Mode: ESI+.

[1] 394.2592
- +++ (> 33 %): 331.190 [C20H27O4+ (loss of C2H9NO)], 297.184 [C20H25O2+ (loss of C2H11NO3)], 285.184 [C19H25O2+ (loss of C3H11NO3)]
- ++ (8–33 %): 313.179 [C20H25O3+ (loss of C2H11NO2)], 332.192, 298.188, 329.175, 251.180 [C19H23+ (loss of C3H13NO5)], 267.173 [C19H23O+ (loss of C3H13NO4)], 107.085 [C8H11+]
Assignment: Ion formula probably C22H36NO5+. This scan alone may not settle the call. RT 252 s.

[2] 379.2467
- +++ (> 33 %): 379.246 [precursor], 287.200 [C19H27O2+ (loss of C3H8O3)]
- ++ (8–33 %): 315.194 [C20H27O3+ (loss of C2H8O2)], 333.205 [C20H29O4+ (loss of C2H6O)], 121.065 [C8H9O+], 109.101 [C8H13+], 271.205 [C19H27O+ (loss of C3H8O4)], 183.029 [C8H7O5+ (loss of C14H28)], 299.200 [C20H27O2+ (loss of C2H8O3)], 288.204
Assignment: Ion C22H35O5+, likely [M+H]+ of C22H34O5; structure open. RT 252 s.
Possible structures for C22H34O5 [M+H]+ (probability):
1,9-dideoxyforskolin, C=CC1(C)CC(=O)C2C3(C)CCCC(C)(C)C3C(O)C(OC(C)=O)C2(C)O1 0.38
none of these 0.62

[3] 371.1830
- +++ (> 33 %): 371.183 [precursor], 353.173 [C20H26NaO4+ (loss of H2O)]
- ++ (8–33 %): 291.195 [C18H27O3+ (loss of C2HNaO2)], 331.190 [C20H27O4+ (loss of HNaO)], 354.174, 95.086 [C7H11+], 109.101 [C8H13+], 167.070 [C9H11O3+], 67.055 [C5H7+], 107.086 [C8H11+]
Assignment: Ion formula probably C20H28NaO5+. RT 253 s.

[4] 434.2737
- +++ (> 33 %): 227.128 [C12H19O4+], 229.143 [C12H21O4+], 245.138 [C12H21O5+ (loss of C9H19NO3)], 399.237 [C21H35O7+ (loss of H2O + NH3)], 109.101 [C8H13+], 189.112 [C9H17O4+], 125.096 [C8H13O+]
- ++ (8–33 %): 97.101 [C7H13+], 67.055 [C5H7+], 173.117 [C9H17O3+]
Assignment: Ion C21H40NO8+, likely [M+NH4]+ of C21H36O8; structure open. RT 254 s.

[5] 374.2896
- +++ (> 33 %): 135.117 [C10H15+], 357.204, 181.122 [C11H17O2+ (loss of C9H23NO3)], 163.112 [C11H15O+], 133.101 [C10H13+], 121.101 [C9H13+]
- ++ (8–33 %): 81.070 [C6H9+], 67.055 [C5H7+], 167.070 [C9H11O3+], 179.107 [C11H15O2+ (loss of C9H25NO3)]
Assignment: Ion C20H40NO5+, likely [M+NH4]+ of C20H36O5; structure open. RT 254 s.

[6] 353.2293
- +++ (> 33 %): 353.230 [precursor]
- ++ (8–33 %): 317.210, 209.117
- + (≤ 8 %): 271.205, 334.209, 335.219 [C18H32NaO4+ (loss of H2O)], 253.195, 318.213, 121.101 [C9H13+], 299.200
Assignment: Tentatively the lipid FA 18:1;O3 (C18H34O5, [M+Na]+). This scan alone may not settle the call. RT 254 s.

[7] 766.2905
- +++ (> 33 %): 121.065 [C8H9O+], 165.055 [C9H9O3+]
- ++ (8–33 %): 166.058, 225.076 [C11H13O5+], 151.039 [C8H7O3+], 122.068
- + (≤ 8 %): 139.039 [C7H7O3+], 207.065, 95.049, 327.122
Assignment: Ion C36H48NO17+, likely [M+NH4]+ of C36H44O17; structure open. RT 255 s.

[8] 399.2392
- +++ (> 33 %): 109.101 [C8H13+], 125.096 [C8H13O+], 67.055 [C5H7+], 317.211 [C20H29O3+ (loss of CH6O4)], 97.101 [C7H13+], 399.236 [precursor], 185.096 [C13H13O+], 189.112 [C9H17O4+], 227.128 [C12H19O4+ (loss of C9H16O3)], 271.205 [C19H27O+ (loss of C2H8O6)]
Assignment: Ion formula probably C21H35O7+. This scan alone may not settle the call. RT 255 s.

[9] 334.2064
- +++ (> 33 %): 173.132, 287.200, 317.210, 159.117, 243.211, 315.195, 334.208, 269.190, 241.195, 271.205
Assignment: By mass alone: 173.132 C13H17+. RT 255 s.

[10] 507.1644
- +++ (> 33 %): 337.106 [C20H17O5+ (loss of C8H10O4)], 319.096 [C20H15O4+ (loss of C8H12O5)], 305.080 [C19H13O4+], 351.123 [C21H19O5+ (loss of C7H8O4)], 291.101 [C19H15O3+], 167.070 [C9H11O3+]
- ++ (8–33 %): 287.070 [C19H11O3+], 320.101, 338.110, 259.075 [C18H11O2+]
Assignment: Ion C28H27O9+, likely [M+H]+ of C28H26O9; structure open. RT 257 s.
Possible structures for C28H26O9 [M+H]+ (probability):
COc1cc(C2Oc3c(OC)cc(C=CC=O)cc3C2COC(=O)c2ccc(O)cc2)cc(OC)c1O (in silico) 0.21
none of these 0.79

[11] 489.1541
- +++ (> 33 %): 319.096 [C20H15O4+ (loss of C8H10O4)], 351.123 [C21H19O5+ (loss of C7H6O3)], 291.101 [C19H15O3+ (loss of C9H10O5)], 320.102, 259.075 [C18H11O2+]
- ++ (8–33 %): 290.093 [C19H14O3+•], 276.077 [C18H12O3+•], 287.070 [C19H11O3+], 231.081 [C17H11O+], 336.098 [C20H16O5+•]
Assignment: Ion C28H25O8+, likely [M+H]+ of C28H24O8; structure open. RT 257 s.

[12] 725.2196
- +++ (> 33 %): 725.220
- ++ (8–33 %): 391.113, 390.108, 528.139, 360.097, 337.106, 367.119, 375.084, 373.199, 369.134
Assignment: Tentative formulas, best first: C38H38NaO13+ 0.11. RT 258 s.

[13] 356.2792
- +++ (> 33 %): 137.059, 275.200 [C18H27O2+ (loss of C2H11NO2)], 93.070 [C7H9+], 107.086 [C8H11+], 95.086 [C7H11+], 293.211 [C18H29O3+ (loss of C2H9NO)], 109.101 [C8H13+], 133.101 [C10H13+], 81.070 [C6H9+], 123.080 [C8H11O+]
Assignment: Ion C20H38NO4+, likely [M+NH4]+ of C20H34O4; structure open. RT 258 s.

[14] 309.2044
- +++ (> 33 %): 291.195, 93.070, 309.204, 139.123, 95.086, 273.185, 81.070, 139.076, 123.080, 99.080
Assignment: Precursor loses H2O to 291.195, 2 H2O to 273.185. By mass alone: 139.123 C8H15N2+, 99.080 C6H11O+, 95.086 C7H11+, 93.070 C7H9+, 81.070 C6H9+. RT 259 s.

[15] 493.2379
- +++ (> 33 %): 493.239 [precursor], 249.109 [C12H18NaO4+]
- ++ (8–33 %): 305.137, 140.068, 250.113, 125.096 [C8H13O+], 81.070 [C6H9+], 93.070 [C7H9+], 109.101 [C8H13+], 189.112 [C9H17O4+]
Assignment: Ion C24H38NaO9+, likely [M+Na]+ of C24H38O9; structure open. RT 261 s.

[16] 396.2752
- +++ (> 33 %): 355.188
- ++ (8–33 %): 167.107 [C10H15O2+], 356.191, 107.086 [C8H11+], 74.097, 287.200 [C19H27O2+ (loss of C3H11NO3)], 333.207 [C20H29O4+ (loss of C2H9NO)], 316.199, 121.101 [C9H13+], 95.086 [C7H11+]
Assignment: Ion formula probably C22H38NO5+. This scan alone may not settle the call. RT 262 s.
Possible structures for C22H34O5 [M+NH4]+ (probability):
CC(=O)OCC1=CC(=O)CC2C1(C)CCC(C)C2(C)CCC(C)CC(=O)O 0.05
Pleuromutilin, C=CC1(C)CC(OC(=O)CO)C2(C)C(C)CCC3(CCC(=O)C32)C(C)C1O 0.04
CC(=O)OCC1(O)CC23CCC4C(C)(C(=O)O)CCCC4(C)C2CCC1C3 0.03
none of these 0.88

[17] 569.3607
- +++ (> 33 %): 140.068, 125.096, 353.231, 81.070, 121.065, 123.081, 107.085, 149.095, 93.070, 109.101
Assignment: By mass alone: 123.081 C8H11O+, 109.101 C8H13+, 107.085 C8H11+, 93.070 C7H9+, 81.070 C6H9+. RT 263 s.

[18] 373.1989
- +++ (> 33 %): 373.199 [precursor]
- ++ (8–33 %): 95.086 [C7H11+], 291.195 [C18H27O3+ (loss of C2H3NaO2)], 151.075 [C9H11O2+], 123.080 [C8H11O+], 81.070 [C6H9+]
- + (≤ 8 %): 109.101 [C8H13+], 169.086 [C9H13O3+], 107.085 [C8H11+], 293.211 [C18H29O3+ (loss of C2HNaO2)]
Assignment: Ion formula probably C20H30NaO5+. This scan alone may not settle the call. RT 263 s.

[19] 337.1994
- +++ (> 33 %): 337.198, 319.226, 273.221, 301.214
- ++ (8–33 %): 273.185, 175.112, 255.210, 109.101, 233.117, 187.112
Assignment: Precursor loses CH2O2 + H2O to 273.185. By mass alone: 109.101 C8H13+. RT 264 s.

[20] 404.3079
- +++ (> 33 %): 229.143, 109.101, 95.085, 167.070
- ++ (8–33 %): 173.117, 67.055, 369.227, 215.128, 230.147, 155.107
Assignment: By mass alone: 173.117 C9H17O3+, 155.107 C9H15O2+, 109.101 C8H13+, 95.085 C7H11+, 67.055 C5H7+. RT 264 s.

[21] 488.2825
- +++ (> 33 %): 227.128 [C12H19O4+]
- ++ (8–33 %): 245.138 [C12H21O5+], 453.248 [C24H37O8+ (loss of H2O + NH3)], 163.112 [C11H15O+], 125.096 [C8H13O+], 189.112 [C9H17O4+], 135.117 [C10H15+], 97.101 [C7H13+], 228.132, 283.153 [C15H23O5+]
Assignment: Ion formula probably C24H42NO9+. This ion alone may not settle the call. RT 264 s.

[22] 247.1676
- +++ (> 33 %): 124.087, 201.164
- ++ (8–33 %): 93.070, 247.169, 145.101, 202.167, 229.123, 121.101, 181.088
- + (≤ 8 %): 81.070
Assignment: Composition C16H23O2+; not identified further. This scan alone may not settle the call. RT 265 s.

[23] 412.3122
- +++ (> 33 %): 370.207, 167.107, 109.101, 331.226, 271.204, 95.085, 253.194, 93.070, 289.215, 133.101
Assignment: By mass alone: 133.101 C10H13+, 109.101 C8H13+, 95.085 C7H11+, 93.070 C7H9+. RT 266 s.

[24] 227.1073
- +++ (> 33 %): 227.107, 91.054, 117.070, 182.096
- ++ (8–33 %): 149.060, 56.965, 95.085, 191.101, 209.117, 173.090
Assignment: Composition C15H15O2+; not identified further. This scan alone may not settle the call. RT 266 s.

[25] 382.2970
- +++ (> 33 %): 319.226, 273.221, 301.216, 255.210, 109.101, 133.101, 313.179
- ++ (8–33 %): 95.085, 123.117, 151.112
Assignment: By mass alone: 151.112 C10H15O+, 133.101 C10H13+, 123.117 C9H15+, 109.101 C8H13+, 95.085 C7H11+. RT 266 s.

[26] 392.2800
- +++ (> 33 %): 329.211 [C21H29O3+ (loss of C2H9NO)], 269.190, 311.200 [C21H27O2+ (loss of C2H11NO2)]
- ++ (8–33 %): 330.214, 251.179, 312.203, 270.193, 211.148 [C16H19+ (loss of C7H19NO4)]
- + (≤ 8 %): 149.023 [C8H5O3+], 374.269 [C23H36NO3+ (loss of H2O)]
Assignment: Ion C23H38NO4+, likely [M+NH4]+ of C23H34O4; structure open. RT 267 s.

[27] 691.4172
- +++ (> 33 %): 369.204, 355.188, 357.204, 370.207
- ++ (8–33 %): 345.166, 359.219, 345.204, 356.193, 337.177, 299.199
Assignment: Unknown. RT 267 s.

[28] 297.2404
- +++ (> 33 %): 95.085 [C7H11+], 81.070 [C6H9+], 67.055 [C5H7+], 109.101 [C8H13+ (loss of C10H20O3)]
- ++ (8–33 %): 279.231 [C18H31O2+ (loss of H2O)], 199.112, 269.153, 173.132, 123.117 [C9H15+ (loss of C9H18O3)], 251.179
Assignment: Tentatively the lipid FA 18:1;O2 (C18H34O4, [M+H-H2O]+). RT 268 s.

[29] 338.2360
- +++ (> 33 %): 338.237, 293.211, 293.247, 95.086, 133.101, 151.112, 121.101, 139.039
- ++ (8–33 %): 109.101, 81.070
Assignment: By mass alone: 133.101 C10H13+, 121.101 C9H13+, 109.101 C8H13+, 95.086 C7H11+, 81.070 C6H9+. RT 269 s.

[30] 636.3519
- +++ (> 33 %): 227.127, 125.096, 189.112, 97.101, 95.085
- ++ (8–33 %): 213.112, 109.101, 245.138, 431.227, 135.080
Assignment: By mass alone: 135.080 C9H11O+, 109.101 C8H13+, 97.101 C7H13+, 95.085 C7H11+. Tentative formulas, best first: C37H50NO8+ 0.34. RT 269 s.

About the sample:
Organism or sample type: Mus musculus
Instrument: Q Exactive
Study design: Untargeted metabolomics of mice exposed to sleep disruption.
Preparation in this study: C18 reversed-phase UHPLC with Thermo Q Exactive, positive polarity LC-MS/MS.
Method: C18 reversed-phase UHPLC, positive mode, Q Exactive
Treatment: sleep disruption (group not specified)
Strain: C57BL/6N
Dataset: ONR MouseStudy
MassIVE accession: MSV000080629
